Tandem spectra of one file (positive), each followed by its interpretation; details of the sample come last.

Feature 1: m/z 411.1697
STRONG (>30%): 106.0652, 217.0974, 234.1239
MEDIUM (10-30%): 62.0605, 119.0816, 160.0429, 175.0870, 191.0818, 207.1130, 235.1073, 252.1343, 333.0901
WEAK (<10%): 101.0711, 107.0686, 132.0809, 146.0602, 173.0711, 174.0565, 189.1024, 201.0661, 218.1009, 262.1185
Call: Small ions: 132.0809 C9H10N+, 119.0816 C4H11N2O2+, 106.0652 C7H8N+, 101.0711 C4H9N2O+, 62.0605 C2H8NO+. Ranked ion formulas (unconfirmed): C18H27N4O5S+ (100% of fragment height). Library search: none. It comes off at 98 s.

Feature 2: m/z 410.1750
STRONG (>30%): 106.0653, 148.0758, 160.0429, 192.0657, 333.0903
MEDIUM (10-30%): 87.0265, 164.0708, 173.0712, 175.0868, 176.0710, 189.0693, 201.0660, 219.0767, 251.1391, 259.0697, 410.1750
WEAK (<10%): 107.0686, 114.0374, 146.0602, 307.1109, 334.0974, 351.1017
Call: Ranked ion formulas (unconfirmed): C19H28N3O5S+ (96% of fragment height). If right, neutral C19H27N3O5S, [M+H]+. If C19H28N3O5S+: assigned ions: 351.1017 C16H19N2O5S+, 333.0903 C16H17N2O4S+, 307.1109 C15H19N2O3S+, 251.1391 C13H19N2O3+, 219.0767 C11H11N2O3+, 201.0660 C11H9N2O2+, 192.0657 C10H10NO3+, 176.0710 C10H10NO2+, 175.0868 C10H11N2O+, 173.0712 C10H9N2O+, 164.0708 C9H10NO2+, 160.0429 C6H10NO2S+, 148.0758 C9H10NO+, 146.0602 C9H8NO+, 114.0374 C5H8NS+, 106.0653 C7H8N+, 87.0265 C4H7S+. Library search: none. It comes off at 141 s.

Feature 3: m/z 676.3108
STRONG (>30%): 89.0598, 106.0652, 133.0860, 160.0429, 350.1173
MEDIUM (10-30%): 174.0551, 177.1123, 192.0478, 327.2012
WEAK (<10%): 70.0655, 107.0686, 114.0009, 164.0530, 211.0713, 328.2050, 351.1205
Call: Small ions: 133.0860 C6H13O3+, 106.0652 C7H8N+, 89.0598 C4H9O2+. No formula scored well. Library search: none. It comes off at 103 s.

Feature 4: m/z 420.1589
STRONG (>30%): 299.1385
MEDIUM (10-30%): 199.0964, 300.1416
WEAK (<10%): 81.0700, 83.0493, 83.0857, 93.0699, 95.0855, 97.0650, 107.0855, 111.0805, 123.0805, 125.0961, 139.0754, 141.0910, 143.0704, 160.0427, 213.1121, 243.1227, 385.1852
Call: Likely formula C20H25N3O5S ([M+H]+, ion C20H26N3O5S+). Class: Diazinanes. It comes off at 156 s.
Candidates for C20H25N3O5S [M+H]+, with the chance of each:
- Cc1ccc(O)c(OCC(=O)Nc2ccc(N3CCN(S(C)(=O)=O)CC3)cc2)c1 (in silico) (0.11)
- COc1ccc(OCC(=O)Nc2ccc(N3CCN(S(C)(=O)=O)CC3)cc2)cc1 (0.05)
- CS(=O)(=O)N1CCN(c2ccc(NC(=O)COc3cccc(CO)c3)cc2)CC1 (in silico) (0.05)
- other (0.79)
Peak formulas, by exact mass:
- 299.1385: C17H19N2O3+
- 213.1121: C11H17O4+
- 199.0964: C10H15O4+
- 160.0427: C6H10NO2S+
- 143.0704: C7H11O3+
- 141.0910: C8H13O2+
- 139.0754: C8H11O2+
- 125.0961: C8H13O+
- 123.0805: C8H11O+
- 95.0855: C7H11+
- 81.0700: C6H9+

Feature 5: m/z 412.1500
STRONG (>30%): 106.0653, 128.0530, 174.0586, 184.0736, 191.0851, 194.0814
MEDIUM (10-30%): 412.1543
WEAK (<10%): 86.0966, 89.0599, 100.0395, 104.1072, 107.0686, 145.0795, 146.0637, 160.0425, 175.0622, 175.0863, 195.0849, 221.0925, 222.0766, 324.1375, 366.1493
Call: Small ions: 106.0653 C7H8N+, 104.1072 C5H14NO+, 100.0395 C4H6NO2+. No formula scored well. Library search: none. It comes off at 116 s.

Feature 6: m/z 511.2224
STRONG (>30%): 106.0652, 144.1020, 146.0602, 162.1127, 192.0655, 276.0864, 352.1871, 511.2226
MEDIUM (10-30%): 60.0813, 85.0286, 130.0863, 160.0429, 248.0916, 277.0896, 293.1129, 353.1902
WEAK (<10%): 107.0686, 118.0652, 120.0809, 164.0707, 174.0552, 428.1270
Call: Ion formula probably C23H35N4O7S+. It comes off at 99 s.
Peak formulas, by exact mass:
- 511.2226: precursor
- 352.1871: C17H26N3O5+
- 293.1129: C14H17N2O5+
- 248.0916: C13H14NO4+
- 192.0655: C10H10NO3+
- 174.0552: C10H8NO2+
- 164.0707: C9H10NO2+
- 162.1127: C7H16NO3+
- 160.0429: C6H10NO2S+
- 146.0602: C9H8NO+
- 144.1020: C7H14NO2+
- 130.0863: C6H12NO2+
- 120.0809: C8H10N+
- 118.0652: C8H8N+
- 106.0652: C7H8N+
- 85.0286: C4H5O2+
- 60.0813: C3H10N+

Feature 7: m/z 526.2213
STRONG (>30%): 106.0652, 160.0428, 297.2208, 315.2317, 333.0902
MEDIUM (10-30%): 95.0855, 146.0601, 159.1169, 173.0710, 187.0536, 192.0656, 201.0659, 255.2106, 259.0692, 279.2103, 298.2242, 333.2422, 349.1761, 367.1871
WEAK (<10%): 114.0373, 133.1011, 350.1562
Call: Small ions: 159.1169 C12H15+, 133.1011 C10H13+, 106.0652 C7H8N+, 95.0855 C7H11+. Ranked ion formulas (unconfirmed): C24H36N3O8S+ (100% of fragment height). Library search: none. It comes off at 153 s.

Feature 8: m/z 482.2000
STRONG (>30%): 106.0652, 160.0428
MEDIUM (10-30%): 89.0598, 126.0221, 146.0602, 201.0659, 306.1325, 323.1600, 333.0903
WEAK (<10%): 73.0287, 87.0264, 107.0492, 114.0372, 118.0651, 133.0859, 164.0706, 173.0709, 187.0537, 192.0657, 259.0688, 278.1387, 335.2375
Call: Small ions: 133.0859 C6H13O3+, 118.0651 C8H8N+, 107.0492 C7H7O+, 106.0652 C7H8N+, 89.0598 C4H9O2+, 73.0287 C3H5O2+. No formula scored well. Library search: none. It comes off at 154 s.

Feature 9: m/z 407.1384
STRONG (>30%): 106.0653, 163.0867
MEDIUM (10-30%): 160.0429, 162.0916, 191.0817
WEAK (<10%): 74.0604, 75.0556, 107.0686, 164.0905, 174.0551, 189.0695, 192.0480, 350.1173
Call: Tentatively CNC(=O)NC(C(=O)NC1C(=O)N2C1SC(C)(C)C2C(=O)O)c1ccccc1 or a related isomer (C18H22N4O5S, [M+H]+). It comes off at 115 s.
Candidates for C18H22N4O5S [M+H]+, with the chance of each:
- CC1(C)SC2C(NC(=O)C(NC(=O)CN)c3ccccc3)C(=O)N2C1C(=O)O (0.30)
- CNC(=O)NC(C(=O)NC1C(=O)N2C1SC(C)(C)C2C(=O)O)c1ccccc1 (0.11)
- other (0.59)
Peak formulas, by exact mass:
- 192.0480: C10H10NOS+
- 191.0817: C10H11N2O2+
- 174.0551: C10H8NO2+
- 163.0867: C9H11N2O+
- 162.0916: C10H12NO+
- 160.0429: C6H10NO2S+
- 106.0653: C7H8N+
- 75.0556: C2H7N2O+
- 74.0604: C3H8NO+

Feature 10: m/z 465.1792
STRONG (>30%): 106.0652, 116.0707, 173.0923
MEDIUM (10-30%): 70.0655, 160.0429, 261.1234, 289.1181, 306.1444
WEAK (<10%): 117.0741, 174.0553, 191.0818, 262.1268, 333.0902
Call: Small ions: 173.0923 C7H13N2O3+, 116.0707 C5H10NO2+, 106.0652 C7H8N+, 70.0655 C4H8N+. No formula scored well. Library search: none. It comes off at 114 s.

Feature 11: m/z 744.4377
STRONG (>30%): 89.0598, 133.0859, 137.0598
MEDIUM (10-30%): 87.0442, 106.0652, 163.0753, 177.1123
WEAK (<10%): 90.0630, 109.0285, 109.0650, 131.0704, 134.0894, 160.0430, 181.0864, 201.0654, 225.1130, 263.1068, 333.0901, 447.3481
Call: Small ions: 133.0859 C6H13O3+, 109.0650 C7H9O+, 109.0285 C6H5O2+, 106.0652 C7H8N+, 89.0598 C4H9O2+, 87.0442 C4H7O2+. No formula scored well. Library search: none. It comes off at 157 s.

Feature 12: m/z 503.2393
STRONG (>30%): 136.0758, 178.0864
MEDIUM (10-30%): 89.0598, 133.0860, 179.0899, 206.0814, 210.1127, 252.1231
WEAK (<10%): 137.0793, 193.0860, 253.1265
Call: Small ions: 136.0758 C8H10NO+, 133.0860 C6H13O3+, 89.0598 C4H9O2+. No formula scored well. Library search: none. It comes off at 131 s.

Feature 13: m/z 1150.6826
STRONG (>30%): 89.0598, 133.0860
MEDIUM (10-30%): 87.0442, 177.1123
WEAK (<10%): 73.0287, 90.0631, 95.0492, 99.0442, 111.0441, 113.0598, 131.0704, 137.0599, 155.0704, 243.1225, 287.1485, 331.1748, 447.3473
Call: Small ions: 155.0704 C8H11O3+, 133.0860 C6H13O3+, 111.0441 C6H7O2+, 95.0492 C6H7O+, 89.0598 C4H9O2+, 87.0442 C4H7O2+, 73.0287 C3H5O2+. No formula scored well. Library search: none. It comes off at 139 s.

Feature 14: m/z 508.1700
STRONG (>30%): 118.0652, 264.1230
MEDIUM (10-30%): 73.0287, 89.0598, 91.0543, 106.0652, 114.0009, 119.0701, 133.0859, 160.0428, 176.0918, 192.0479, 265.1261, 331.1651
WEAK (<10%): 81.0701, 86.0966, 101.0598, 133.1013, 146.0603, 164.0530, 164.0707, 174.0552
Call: Small ions: 133.1013 C10H13+, 133.0859 C6H13O3+, 118.0652 C8H8N+, 106.0652 C7H8N+, 101.0598 C5H9O2+, 91.0543 C7H7+, 89.0598 C4H9O2+, 86.0966 C5H12N+, 81.0701 C6H9+, 73.0287 C3H5O2+. Ranked ion formulas (unconfirmed): C17H34NO14S+ (95% of fragment height). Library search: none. It comes off at 154 s.

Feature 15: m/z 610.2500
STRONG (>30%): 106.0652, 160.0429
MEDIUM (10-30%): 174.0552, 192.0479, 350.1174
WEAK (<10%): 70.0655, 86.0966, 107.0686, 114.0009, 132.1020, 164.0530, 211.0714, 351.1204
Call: Small ions: 132.1020 C6H14NO2+, 106.0652 C7H8N+. No formula scored well. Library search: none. It comes off at 103 s.

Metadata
Source: Homo sapiens
Mass spectrometer: Q Exactive
Time: day 5
Method: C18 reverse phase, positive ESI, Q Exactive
Material: feces
Extract: ethanol-water (9:1)
MassIVE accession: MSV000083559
